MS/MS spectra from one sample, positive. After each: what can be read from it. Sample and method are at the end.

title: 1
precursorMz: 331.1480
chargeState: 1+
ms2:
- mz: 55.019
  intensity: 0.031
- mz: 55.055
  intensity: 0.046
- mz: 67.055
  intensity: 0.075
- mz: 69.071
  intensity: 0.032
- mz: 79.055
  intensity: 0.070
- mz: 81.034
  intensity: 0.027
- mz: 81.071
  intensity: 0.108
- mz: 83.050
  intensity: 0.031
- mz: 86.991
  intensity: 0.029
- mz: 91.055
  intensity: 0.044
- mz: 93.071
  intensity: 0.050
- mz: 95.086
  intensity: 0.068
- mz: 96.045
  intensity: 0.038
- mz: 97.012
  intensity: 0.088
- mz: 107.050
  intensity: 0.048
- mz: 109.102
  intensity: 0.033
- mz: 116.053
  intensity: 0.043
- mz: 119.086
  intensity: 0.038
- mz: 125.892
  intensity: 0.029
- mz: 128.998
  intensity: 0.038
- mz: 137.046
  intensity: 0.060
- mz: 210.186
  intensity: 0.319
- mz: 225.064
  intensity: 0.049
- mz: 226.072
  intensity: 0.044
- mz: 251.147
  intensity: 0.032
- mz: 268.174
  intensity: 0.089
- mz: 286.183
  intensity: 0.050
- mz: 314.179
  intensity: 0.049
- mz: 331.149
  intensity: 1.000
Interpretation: Fragments with one fitting formula: 81.071 C6H9+, 79.055 C6H7+, 67.055 C5H7+. RT = 147 s

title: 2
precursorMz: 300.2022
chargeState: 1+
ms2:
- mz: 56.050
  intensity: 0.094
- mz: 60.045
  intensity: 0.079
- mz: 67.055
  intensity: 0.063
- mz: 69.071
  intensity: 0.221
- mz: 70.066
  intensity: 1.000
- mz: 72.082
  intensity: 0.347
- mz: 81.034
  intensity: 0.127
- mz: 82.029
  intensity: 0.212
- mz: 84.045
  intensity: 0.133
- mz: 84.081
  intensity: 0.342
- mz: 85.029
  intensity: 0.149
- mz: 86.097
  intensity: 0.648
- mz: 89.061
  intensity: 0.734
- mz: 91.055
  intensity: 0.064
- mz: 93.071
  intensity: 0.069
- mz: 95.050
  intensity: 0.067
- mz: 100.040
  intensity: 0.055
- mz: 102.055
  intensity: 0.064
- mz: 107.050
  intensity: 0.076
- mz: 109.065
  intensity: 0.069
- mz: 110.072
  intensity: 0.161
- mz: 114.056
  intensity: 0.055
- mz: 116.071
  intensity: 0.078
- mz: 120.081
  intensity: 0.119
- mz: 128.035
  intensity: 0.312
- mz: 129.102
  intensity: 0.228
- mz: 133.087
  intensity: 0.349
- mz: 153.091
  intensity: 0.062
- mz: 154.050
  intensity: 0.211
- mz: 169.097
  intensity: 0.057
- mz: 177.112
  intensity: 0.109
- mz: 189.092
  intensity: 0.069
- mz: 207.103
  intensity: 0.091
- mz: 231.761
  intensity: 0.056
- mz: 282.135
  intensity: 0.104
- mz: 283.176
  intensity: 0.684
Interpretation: Tentative composition C12H30NO7+. Another ion of the same compound would help confirm this. RT = 131 s

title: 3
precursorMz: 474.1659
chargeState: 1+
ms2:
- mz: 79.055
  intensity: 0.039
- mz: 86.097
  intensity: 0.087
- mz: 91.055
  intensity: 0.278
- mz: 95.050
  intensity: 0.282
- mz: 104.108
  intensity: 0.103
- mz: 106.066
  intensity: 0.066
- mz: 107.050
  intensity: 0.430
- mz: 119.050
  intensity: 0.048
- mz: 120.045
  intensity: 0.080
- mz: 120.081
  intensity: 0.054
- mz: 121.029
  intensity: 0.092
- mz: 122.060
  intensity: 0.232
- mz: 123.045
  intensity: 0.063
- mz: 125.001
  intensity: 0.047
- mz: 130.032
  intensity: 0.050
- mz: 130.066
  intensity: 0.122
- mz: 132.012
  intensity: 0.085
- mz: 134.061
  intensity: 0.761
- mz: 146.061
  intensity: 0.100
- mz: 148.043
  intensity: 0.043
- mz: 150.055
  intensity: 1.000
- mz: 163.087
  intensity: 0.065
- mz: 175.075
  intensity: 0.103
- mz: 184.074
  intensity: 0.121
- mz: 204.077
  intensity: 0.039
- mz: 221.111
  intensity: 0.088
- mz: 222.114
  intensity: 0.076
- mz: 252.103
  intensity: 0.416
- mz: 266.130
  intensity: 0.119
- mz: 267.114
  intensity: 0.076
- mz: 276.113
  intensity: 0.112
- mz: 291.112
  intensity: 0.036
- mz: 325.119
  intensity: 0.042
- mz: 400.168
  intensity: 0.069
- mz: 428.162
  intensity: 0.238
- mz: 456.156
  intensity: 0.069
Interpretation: Mass differences fit CH2O2 to 428.162. Fragment formulas: 150.055 C8H8NO2+, 134.061 C8H8NO+, 107.050 C7H7O+. Tentative composition C26H24N3O6+. RT = 149 s

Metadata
Organism or sample type: Mus musculus
Acquired on: Q Exactive Plus
Extract: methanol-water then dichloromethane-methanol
Treatment: influenza A virus infection
Material: lung tissue
Health: influenza
Latitude and longitude as deposited: 35.19 N, 97.44 W
Method: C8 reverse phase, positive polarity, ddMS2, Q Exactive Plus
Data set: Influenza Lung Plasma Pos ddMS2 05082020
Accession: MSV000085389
